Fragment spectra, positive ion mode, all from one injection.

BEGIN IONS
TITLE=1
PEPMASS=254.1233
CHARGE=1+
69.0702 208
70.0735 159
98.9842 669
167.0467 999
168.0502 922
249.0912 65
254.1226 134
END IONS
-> Tentative composition C10H22O5P+. What was isolated is the M+1 isotope of that ion. RT 3.3 min.

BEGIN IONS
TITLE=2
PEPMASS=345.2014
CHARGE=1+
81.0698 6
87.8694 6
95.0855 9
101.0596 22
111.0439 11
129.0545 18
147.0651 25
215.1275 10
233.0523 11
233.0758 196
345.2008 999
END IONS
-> Fragments with one fitting formula: 129.0545 C6H9O3+, 111.0439 C6H7O2+, 101.0596 C5H9O2+. Formula: undetermined. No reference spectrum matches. RT 6.9 min.

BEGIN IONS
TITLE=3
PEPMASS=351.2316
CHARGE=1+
69.0705 44 C5H9+
81.0698 36 C6H9+
109.1009 44 C8H13+
309.2180 45
333.2202 147 C24H29O+ (loss of H2O)
336.9192 34
349.1312 37
351.2310 999 C24H31O2+ precursor
END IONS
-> Likely formula C24H30O2 ([M+H]+, ion C24H31O2+). RT 7.0 min.
Possible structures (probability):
  CC(=Cc1ccc(CO)cc1)c1ccc2c(c1)C(C)(C)C(O)CC2(C)C as [M+H]+ (42%)
  CC12CCC(=O)C=C1C1CC1C1C2CCC2(C)C1C1CC1C21CCC(O)O1 as [M+H-H2O]+ (4%)
  CC1=C(c2ccc(C3=C(C)C4CCC(O4)C3C)cc2)C(C)C2CCC1O2 as [M+H]+ (4%)
  none of these (50%)

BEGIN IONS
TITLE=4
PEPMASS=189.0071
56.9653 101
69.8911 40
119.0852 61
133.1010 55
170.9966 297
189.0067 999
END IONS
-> Losses from the precursor: H2O to 170.9966, C5H8O4 to 56.9653. Formula: undetermined. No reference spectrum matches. RT 4.0 min.

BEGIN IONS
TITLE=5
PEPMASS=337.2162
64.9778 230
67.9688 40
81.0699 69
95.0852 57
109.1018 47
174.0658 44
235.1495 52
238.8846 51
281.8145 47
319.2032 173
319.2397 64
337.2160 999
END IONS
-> Fragments with one fitting formula: 109.1018 C8H13+, 95.0852 C7H11+, 81.0699 C6H9+. Formula: undetermined. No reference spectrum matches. RT 6.7 min.

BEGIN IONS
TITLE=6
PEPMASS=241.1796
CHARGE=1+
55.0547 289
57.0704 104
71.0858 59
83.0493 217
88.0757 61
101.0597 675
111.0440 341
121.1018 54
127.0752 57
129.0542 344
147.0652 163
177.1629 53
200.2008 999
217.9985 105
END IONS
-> Fragments with one fitting formula: 127.0752 C7H11O2+, 121.1018 C9H13+, 111.0440 C6H7O2+, 101.0597 C5H9O2+, 83.0493 C5H7O+, 71.0858 C5H11+, 57.0704 C4H9+, 55.0547 C4H7+. Formula: undetermined. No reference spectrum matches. RT 6.0 min.

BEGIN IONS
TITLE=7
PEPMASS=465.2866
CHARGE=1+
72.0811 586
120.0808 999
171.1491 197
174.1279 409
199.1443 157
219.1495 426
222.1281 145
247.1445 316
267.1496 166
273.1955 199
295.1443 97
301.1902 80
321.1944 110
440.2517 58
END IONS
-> Fragments with one fitting formula: 174.1279 C12H16N+, 171.1491 C9H19N2O+, 120.0808 C8H10N+, 72.0811 C4H10N+. Possible markers: 120.0808 (phenylalanine immonium). Tentative formulas, best first: C27H37N4O3+ 0.39. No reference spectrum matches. RT 5.8 min.

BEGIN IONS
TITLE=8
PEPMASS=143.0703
55.0548 47 C4H7+ (loss of C3H4O3)
56.9653 98
60.9581 47
69.0702 447 C5H9+ (loss of C2H2O3)
70.0129 151
73.0651 44 C4H9O+ (loss of C3H2O2)
79.0181 999 C5H3O+ (loss of C2H8O2)
79.0545 55 C6H7+ (loss of CH2O2 + H2O)
88.0232 559
97.0283 40
97.0649 61 C6H9O+ (loss of CH2O2)
120.0236 98
128.0620 56
143.0703 68 C7H11O3+ precursor
END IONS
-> Likely formula C7H10O3 ([M+H]+, ion C7H11O3+). RT 6.3 min.

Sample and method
Source given for the study: environmental samples
Mass spectrometer: Q Exactive
Method: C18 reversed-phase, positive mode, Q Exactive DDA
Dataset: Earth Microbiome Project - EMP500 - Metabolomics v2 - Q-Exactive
